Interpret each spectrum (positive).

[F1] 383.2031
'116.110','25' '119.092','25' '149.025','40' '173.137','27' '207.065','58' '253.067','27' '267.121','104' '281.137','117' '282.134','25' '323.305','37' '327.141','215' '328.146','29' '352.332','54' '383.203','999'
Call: [M+Na]+ of C18H32O7; best candidate, uncertain: Tributyl citrate, CCCCOC(=O)CC(O)(CC(=O)OCCCC)C(=O)OCCCC. Likely class: Carboxylic acids and derivatives. It comes off at 6.4 min.
Candidates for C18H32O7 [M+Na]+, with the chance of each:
- Tributyl citrate, CCCCOC(=O)CC(O)(CC(=O)OCCCC)C(=O)OCCCC, p=58%
- tributan-2-yl 2-hydroxypropane-1,2,3-tricarboxylate, CCC(C)OC(=O)CC(O)(CC(=O)OC(C)CC)C(=O)OC(C)CC, p=5%
- other, p=37%
Peak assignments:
- 207.065 C11H11O4+ (loss of C7H21NaO3)
- 267.121 C12H20NaO5+ (loss of C6H12O2)
- 327.141 C14H24NaO7+ (loss of C4H8)
- 383.203 C18H32NaO7+ (precursor)

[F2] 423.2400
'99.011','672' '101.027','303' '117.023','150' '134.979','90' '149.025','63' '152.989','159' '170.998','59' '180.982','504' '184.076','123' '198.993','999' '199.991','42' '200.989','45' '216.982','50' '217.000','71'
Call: Ion formula probably C20H39O7S+. Another ion of the same compound would help confirm this. It comes off at 6.4 min.

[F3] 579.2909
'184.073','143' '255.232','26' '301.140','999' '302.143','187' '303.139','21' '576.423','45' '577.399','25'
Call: Ion formula probably C32H44NaO8+. It comes off at 6.9 min.
Peak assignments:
- 184.073 C9H12O4+•
- 301.140 C16H22NaO4+

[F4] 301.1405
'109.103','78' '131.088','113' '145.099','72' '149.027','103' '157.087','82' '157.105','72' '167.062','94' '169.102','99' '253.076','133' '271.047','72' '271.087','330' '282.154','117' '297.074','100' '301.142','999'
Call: Ion formula probably C16H22NaO4+. It comes off at 6.3 min.

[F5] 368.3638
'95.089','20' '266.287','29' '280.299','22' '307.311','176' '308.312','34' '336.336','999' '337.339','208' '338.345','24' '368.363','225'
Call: Formula candidates: C22H46N3O+ (score 0.34, explains 58%). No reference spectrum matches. It comes off at 6.5 min.

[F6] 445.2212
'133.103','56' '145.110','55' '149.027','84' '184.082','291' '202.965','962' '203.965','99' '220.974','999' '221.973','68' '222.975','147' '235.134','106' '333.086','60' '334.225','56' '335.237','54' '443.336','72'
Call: Ion formula probably C20H38NaO7S+. It comes off at 6.4 min.

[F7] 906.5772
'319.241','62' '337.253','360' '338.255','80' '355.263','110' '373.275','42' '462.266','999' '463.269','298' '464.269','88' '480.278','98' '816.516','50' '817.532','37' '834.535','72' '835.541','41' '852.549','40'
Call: [M+H]+ of C50H83NO11S; best candidate, uncertain: CC(CCC(=O)OC1CCC2(C)C(C1)CC(O)C1C2CC(O)C2(C)C(C(C)CCC(=O)NCCS(=O)(=O)O)CCC12)C1CCC2C3C(O)CC4CC(O)CCC4(C)C3CC(O)C12C. It comes off at 6.2 min.
Candidates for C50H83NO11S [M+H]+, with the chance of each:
- CC(CCC(=O)OC1CCC2(C)C(C1)CC(O)C1C2CC(O)C2(C)C(C(C)CCC(=O)NCCS(=O)(=O)O)CCC12)C1CCC2C3C(O)CC4CC(O)CCC4(C)C3CC(O)C12C, p=68%
- CC(CCC(=O)NCCS(=O)(=O)OC1CCC2(C)C(C1)CC(O)C1C2CC(O)C2(C)C(C(C)CCC(=O)O)CCC12)C1CCC2C3C(O)CC4CC(O)CCC4(C)C3CC(O)C12C, p=12%
- other, p=20%
Peak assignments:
- 319.241 C24H31+
- 337.253 C24H33O+
- 355.263 C24H35O2+
- 834.535 C50H76NO7S+ (loss of H8O4)
- 835.541 C47H79O10S+ (loss of C3H5NO)

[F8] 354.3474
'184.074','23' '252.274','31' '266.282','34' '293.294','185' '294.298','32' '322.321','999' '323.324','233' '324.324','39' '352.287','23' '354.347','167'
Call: Ion formula probably C21H44N3O+. This scan alone may not settle the call. It comes off at 6.3 min.
Peak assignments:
- 293.294 C19H37N2+ (loss of C2H7NO)
- 322.321 C20H40N3+ (loss of CH4O)
- 354.347 C21H44N3O+ (precursor)

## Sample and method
Source given for the study: animalia
Instrument: maXis
Preparation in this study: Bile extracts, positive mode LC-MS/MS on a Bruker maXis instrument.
Material: bile
Method: positive mode LC-MS/MS, maXis
Study: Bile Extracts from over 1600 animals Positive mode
